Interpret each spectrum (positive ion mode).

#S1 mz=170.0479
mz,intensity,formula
170.048,100,C4H12NO4S+ precursor
152.038,66,C4H10NO3S+
108.011,8,C2H6NO2S+
70.065,6,C4H8N+
138.091,3,
134.027,3,C4H8NO2S+
Best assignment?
Tentatively 2-(2-hydroxyethylamino)ethanesulfonic acid, O=S(=O)(O)CCNCCO (C4H11NO4S, [M+H]+). Class: Organic sulfonic acids and derivatives. Estimated probability 0.58. Eluted at 680 s.
Chance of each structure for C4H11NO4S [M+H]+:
- 2-(2-hydroxyethylamino)ethanesulfonic acid, O=S(=O)(O)CCNCCO: 0.58
- something else: 0.42

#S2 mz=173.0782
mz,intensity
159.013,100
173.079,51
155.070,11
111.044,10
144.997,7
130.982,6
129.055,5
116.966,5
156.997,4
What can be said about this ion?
Ion formula probably C6H14NaO4+. This ion alone may not settle the call. Much of the strong signal is not assigned to this ion. Eluted at 681 s.

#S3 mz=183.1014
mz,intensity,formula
121.065,100,C8H9O+
98.984,60,
127.015,49,
183.101,37,C10H15O3+ precursor
93.070,29,C7H9+
165.091,29,C10H13O2+
123.080,25,C8H11O+
137.096,24,C9H13O+
89.060,24,C4H9O2+
155.047,21,
95.085,13,C7H11+
95.049,13,C6H7O+
99.044,12,C5H7O2+
125.060,9,C7H9O2+
109.101,8,C8H13+
147.080,6,C10H11O+
155.106,6,C9H15O2+
81.070,6,C6H9+
105.033,6,C7H5O+
119.085,5,C9H11+
109.065,5,C7H9O+
123.117,5,
141.091,4,C8H13O2+
137.132,4,
Which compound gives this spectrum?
Likely formula C10H14O3 ([M+H]+, ion C10H15O3+). Estimated probability 0.80. Eluted at 679 s.

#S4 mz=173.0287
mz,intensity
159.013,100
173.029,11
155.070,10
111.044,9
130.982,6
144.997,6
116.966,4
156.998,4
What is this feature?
Fragments with one fitting formula: 111.044 C6H7O2+. Eluted at 686 s.

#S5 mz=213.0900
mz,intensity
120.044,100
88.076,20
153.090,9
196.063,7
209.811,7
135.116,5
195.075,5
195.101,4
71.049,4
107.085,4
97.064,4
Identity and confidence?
Ranked ion formulas (unconfirmed): C9H14ClN4+, score 0.38. Fragments with one fitting formula: 135.116 C10H15+, 88.076 C4H10NO+. Eluted at 685 s.

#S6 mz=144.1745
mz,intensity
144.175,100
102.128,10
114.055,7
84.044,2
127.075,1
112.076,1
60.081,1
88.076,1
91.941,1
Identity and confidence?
Likely formula C9H21N ([M+H]+, ion C9H22N+). Eluted at 685 s.

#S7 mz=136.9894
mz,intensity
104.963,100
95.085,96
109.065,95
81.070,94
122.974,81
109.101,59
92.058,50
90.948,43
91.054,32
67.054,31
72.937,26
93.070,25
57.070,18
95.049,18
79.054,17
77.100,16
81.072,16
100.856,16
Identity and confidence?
Reads as iron adduct ion (FeC2H9O3+). Estimated probability 0.97. Eluted at 679 s.

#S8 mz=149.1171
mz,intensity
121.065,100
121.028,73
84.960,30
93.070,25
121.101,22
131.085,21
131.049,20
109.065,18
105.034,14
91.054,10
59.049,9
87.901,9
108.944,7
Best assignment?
Ion formula C7H17O3+; adduct and structure open. This ion alone may not settle the call. Eluted at 682 s.

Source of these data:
Acquired on: Q Exactive HF
Study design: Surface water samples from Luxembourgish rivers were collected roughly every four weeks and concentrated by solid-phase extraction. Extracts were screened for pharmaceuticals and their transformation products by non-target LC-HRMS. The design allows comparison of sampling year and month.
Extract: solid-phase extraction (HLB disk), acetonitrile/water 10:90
Material: river surface water
Setting: river, Luxembourg monitoring
Method: LC-HRMS Q Exactive HF, positive mode
Project: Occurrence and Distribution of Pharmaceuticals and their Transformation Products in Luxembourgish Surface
